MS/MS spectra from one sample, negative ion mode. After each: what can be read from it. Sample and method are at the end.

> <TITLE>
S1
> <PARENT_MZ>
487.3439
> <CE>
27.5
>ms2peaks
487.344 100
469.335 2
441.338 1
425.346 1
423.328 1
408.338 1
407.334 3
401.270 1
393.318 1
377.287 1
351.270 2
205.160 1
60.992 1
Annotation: Ion formula C30H47O5-; adduct and structure open.

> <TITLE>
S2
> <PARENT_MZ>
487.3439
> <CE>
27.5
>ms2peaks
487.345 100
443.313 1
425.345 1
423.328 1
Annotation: Best ion formula, uncertain: C30H47O5-.

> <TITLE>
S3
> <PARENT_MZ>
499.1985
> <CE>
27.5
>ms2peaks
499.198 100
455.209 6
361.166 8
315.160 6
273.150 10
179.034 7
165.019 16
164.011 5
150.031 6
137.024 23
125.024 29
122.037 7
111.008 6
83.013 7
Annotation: Neutral losses: CO2 to 455.209. Fragments with one fitting formula: 122.037 C5H4N3O-. Formula candidates: C28H27N4O5- 0.46.

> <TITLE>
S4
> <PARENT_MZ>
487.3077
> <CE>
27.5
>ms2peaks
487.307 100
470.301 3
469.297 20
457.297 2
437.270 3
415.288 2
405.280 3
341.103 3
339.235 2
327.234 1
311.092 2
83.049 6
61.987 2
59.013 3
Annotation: Neutral losses: H2O to 469.297. Formula candidates: C30H39N4O2- 0.25.

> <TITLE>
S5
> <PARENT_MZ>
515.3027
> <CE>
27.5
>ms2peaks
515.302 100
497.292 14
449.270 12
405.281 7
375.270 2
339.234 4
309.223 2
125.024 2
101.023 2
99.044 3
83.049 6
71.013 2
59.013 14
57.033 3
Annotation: Best ion formula, uncertain: C30H43O7-. Confidence 0.57.
Assigned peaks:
- m/z 101.023 C4H5O3-
- m/z 125.024 C6H5O3-
- m/z 309.223 C22H29O-
- m/z 339.234 C23H31O2-
- m/z 375.270 C27H35O-
- m/z 405.281 C28H37O2-
- m/z 449.270 C29H37O4- (CH6O3 lost)
- m/z 497.292 C30H41O6- (H2O lost)
- m/z 515.302 C30H43O7- (precursor)

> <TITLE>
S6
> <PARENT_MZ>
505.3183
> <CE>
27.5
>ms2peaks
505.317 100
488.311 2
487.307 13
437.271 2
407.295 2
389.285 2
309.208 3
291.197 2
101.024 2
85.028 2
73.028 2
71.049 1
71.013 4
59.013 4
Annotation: Formula candidates: C30H41N4O3- 0.32.

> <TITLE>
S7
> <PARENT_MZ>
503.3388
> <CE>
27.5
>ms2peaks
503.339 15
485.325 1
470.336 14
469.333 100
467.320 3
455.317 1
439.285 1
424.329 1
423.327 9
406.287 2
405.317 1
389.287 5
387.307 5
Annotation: Ion formula C30H47O6-; adduct and structure open.

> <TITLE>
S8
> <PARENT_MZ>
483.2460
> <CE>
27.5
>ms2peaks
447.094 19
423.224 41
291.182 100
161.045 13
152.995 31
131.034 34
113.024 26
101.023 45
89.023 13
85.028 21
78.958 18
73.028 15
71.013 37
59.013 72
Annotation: Formula candidates: C22H35N4O8- 0.09.

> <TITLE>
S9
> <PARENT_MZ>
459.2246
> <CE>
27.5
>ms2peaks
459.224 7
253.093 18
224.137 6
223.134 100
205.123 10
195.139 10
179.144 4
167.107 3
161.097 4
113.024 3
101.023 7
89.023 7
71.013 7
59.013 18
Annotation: C22H35O10-; most likely C22H36O10 as [M-H]-. No structure assigned. Confidence 0.86.
Assigned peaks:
- m/z 161.097 C11H13O-
- m/z 195.139 C12H19O2-
- m/z 205.123 C13H17O2-
- m/z 223.134 C13H19O3-
- m/z 253.093 C9H17O8-
- m/z 459.224 C22H35O10- (precursor)

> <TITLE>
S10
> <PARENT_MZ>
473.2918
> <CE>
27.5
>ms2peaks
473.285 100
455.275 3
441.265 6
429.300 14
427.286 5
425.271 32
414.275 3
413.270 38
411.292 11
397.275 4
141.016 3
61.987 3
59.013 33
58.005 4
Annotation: Neutral losses: CH4O to 441.265, CH2O2 to 427.286, C2H4O2 to 413.270.

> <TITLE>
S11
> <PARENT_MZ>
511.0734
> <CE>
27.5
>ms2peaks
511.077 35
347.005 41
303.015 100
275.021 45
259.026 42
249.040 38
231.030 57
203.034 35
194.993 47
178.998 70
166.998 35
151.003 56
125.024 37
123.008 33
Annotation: Best ion formula, uncertain: C21H19O15-. Confidence 0.70.
Assigned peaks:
- m/z 125.024 C6H5O3-
- m/z 203.034 C11H7O4-
- m/z 231.030 C12H7O5-
- m/z 249.040 C12H9O6-
- m/z 275.021 C13H7O7-
- m/z 511.077 C21H19O15- (precursor)

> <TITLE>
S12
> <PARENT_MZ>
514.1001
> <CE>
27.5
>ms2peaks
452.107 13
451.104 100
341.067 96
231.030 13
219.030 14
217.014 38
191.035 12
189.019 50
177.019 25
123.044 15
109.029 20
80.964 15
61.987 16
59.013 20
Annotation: Formula candidates: C16H26N3O12P2- 0.09.

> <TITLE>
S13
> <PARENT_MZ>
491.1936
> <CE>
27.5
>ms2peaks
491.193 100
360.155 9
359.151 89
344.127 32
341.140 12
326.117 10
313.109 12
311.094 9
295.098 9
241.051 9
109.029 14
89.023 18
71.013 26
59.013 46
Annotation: Tentatively Schizandriside, COc1cc(C2c3cc(O)c(OC)cc3CC(CO)C2COC2OCC(O)C(O)C2O)ccc1O or a related isomer (C25H32O10, [M-H]-). Confidence 0.52.
Assigned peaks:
- m/z 109.029 C6H5O2-
- m/z 241.051 C14H9O4-
- m/z 295.098 C18H15O4-
- m/z 313.109 C18H17O5-
- m/z 326.117 C19H18O5-•
- m/z 341.140 C20H21O5-
- m/z 344.127 C19H20O6-•
- m/z 359.151 C20H23O6-
- m/z 491.193 C25H31O10- (precursor)
Chance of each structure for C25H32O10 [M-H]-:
- Schizandriside, COc1cc(C2c3cc(O)c(OC)cc3CC(CO)C2COC2OCC(O)C(O)C2O)ccc1O 0.20
- Isolariciresinol 9'-O-arabinofuranoside, COc1cc(C2c3cc(O)c(OC)cc3CC(CO)C2COC2OC(CO)C(O)C2O)ccc1O 0.06
- something else 0.74

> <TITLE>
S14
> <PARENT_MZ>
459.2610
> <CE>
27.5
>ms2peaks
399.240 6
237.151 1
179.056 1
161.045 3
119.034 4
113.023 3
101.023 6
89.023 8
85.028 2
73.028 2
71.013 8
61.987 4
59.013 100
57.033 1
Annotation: Formula candidates: C24H35N4O5- 0.26.

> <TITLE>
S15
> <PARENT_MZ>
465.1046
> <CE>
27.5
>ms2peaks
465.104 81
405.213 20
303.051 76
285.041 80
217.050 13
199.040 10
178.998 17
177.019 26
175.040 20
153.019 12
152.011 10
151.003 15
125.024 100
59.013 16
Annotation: [M-H]- of C21H22O12; probably Taxifolin 7-glucoside, O=C1c2c(O)cc(OC3OC(CO)C(O)C(O)C3O)cc2OC(c2ccc(O)c(O)c2)C1O or a near isomer. Likely class: Flavonoids. Confidence 0.86.
Assigned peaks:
- m/z 125.024 C6H5O3-
- m/z 153.019 C7H5O4-
- m/z 175.040 C10H7O3-
- m/z 177.019 C9H5O4-
- m/z 199.040 C12H7O3-
- m/z 217.050 C12H9O4-
- m/z 285.041 C15H9O6-
- m/z 303.051 C15H11O7-
- m/z 465.104 C21H21O12- (precursor)

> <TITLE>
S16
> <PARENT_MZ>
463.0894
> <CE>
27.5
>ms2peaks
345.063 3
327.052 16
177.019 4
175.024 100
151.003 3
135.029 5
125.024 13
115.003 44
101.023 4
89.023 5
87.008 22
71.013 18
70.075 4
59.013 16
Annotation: Formula candidates: C22H15N4O8- 0.31.

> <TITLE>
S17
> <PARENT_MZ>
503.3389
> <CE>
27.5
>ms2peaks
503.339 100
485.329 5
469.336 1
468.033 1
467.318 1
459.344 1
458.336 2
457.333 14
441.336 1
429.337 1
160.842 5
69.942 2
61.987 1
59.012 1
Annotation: Neutral losses: H2O to 485.329, CH2O2 to 457.333.

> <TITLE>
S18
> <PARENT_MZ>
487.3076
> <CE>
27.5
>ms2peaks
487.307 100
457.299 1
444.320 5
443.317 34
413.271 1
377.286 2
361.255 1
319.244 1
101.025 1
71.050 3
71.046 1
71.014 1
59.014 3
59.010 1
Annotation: Fragments with one fitting formula: 71.050 C4H7O-, 59.014 C2H3O2-. Formula candidates: C30H39N4O2- 0.29; C29H43O6- 0.15.

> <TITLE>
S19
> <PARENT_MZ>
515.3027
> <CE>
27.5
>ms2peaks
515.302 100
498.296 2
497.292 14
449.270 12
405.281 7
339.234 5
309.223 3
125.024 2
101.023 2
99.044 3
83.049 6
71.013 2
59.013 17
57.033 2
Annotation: Best ion formula, uncertain: C30H43O7-. Confidence 0.57.
Assigned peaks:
- m/z 125.024 C6H5O3-
- m/z 309.223 C22H29O-
- m/z 339.234 C23H31O2-
- m/z 405.281 C28H37O2-
- m/z 449.270 C29H37O4- (CH6O3 lost)
- m/z 497.292 C30H41O6- (H2O lost)
- m/z 515.302 C30H43O7- (precursor)

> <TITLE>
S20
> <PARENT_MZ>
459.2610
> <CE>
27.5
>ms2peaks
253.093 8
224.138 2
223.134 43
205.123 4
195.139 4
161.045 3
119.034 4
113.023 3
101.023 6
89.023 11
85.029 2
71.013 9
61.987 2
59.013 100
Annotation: Formula candidates: C24H35N4O5- 0.22.

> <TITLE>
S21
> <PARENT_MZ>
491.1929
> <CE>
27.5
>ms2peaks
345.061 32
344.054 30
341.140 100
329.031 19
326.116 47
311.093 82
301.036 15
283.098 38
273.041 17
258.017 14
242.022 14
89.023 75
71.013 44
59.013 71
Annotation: Tentatively COc1cc(C2Oc3c(OC)cc(CCCO)cc3C2COC2OCC(O)C(O)C2O)ccc1O or a related isomer (C25H32O10, [M-H]-). Confidence 0.51.
Assigned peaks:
- m/z 273.041 C14H9O6-
- m/z 283.098 C17H15O4-
- m/z 301.036 C15H9O7-
- m/z 311.093 C18H15O5-
- m/z 326.116 C19H18O5-•
- m/z 341.140 C20H21O5-
- m/z 344.054 C17H12O8-•
- m/z 345.061 C17H13O8-
Chance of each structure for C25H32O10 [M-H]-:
- COc1cc(C2Oc3c(OC)cc(CCCO)cc3C2COC2OCC(O)C(O)C2O)ccc1O 0.38
- Schizandriside, COc1cc(C2c3cc(O)c(OC)cc3CC(CO)C2COC2OCC(O)C(O)C2O)ccc1O 0.04
- COc1cc(C2Oc3c(OC)cc(CCCO)cc3C2COC2OC(CO)C(O)C2O)ccc1O 0.03
- something else 0.55

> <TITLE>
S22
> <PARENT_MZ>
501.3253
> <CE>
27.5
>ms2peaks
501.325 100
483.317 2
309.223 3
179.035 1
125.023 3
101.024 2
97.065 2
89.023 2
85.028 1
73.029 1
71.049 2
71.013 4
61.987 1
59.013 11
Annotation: Neutral losses: H2O to 483.317.

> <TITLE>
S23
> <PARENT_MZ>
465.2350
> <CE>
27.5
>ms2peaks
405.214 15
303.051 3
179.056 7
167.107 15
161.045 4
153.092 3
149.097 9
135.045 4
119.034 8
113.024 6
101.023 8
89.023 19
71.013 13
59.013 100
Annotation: Neutral losses: C2H4O2 to 405.214. Formula candidates: C22H33N4O7- 0.17.

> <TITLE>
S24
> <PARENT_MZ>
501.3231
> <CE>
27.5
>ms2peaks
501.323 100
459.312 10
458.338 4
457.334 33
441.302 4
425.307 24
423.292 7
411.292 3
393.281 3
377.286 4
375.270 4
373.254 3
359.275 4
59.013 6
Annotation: Neutral losses: C2H2O to 459.312, CO2 to 457.334, C2H4O2 to 441.302.

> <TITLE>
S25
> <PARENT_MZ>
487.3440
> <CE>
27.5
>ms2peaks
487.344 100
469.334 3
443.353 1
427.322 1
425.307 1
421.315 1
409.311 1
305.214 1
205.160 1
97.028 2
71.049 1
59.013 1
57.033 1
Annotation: Neutral losses: H2O to 469.334, C2H4O2 to 427.322.

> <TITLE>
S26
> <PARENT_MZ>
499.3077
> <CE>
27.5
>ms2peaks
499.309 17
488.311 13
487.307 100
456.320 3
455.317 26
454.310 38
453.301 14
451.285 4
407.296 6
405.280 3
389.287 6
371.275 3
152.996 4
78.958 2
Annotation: Formula candidates: C31H39N4O2- 0.40; C30H43O6- 0.20.

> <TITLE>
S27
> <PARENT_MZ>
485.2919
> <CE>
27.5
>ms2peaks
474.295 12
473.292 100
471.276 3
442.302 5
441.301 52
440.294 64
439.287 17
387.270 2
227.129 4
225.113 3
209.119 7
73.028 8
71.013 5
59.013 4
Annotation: Neutral losses: CH2O2 to 439.287.

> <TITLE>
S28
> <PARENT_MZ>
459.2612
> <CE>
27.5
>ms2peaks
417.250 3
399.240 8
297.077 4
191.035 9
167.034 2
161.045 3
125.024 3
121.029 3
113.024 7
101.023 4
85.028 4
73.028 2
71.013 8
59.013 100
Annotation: Formula candidates: C24H35N4O5- 0.24.

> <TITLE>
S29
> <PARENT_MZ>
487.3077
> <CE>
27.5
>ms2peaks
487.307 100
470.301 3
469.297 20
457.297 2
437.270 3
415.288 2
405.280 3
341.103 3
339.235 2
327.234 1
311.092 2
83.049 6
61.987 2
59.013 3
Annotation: Neutral losses: H2O to 469.297. Formula candidates: C30H39N4O2- 0.25.
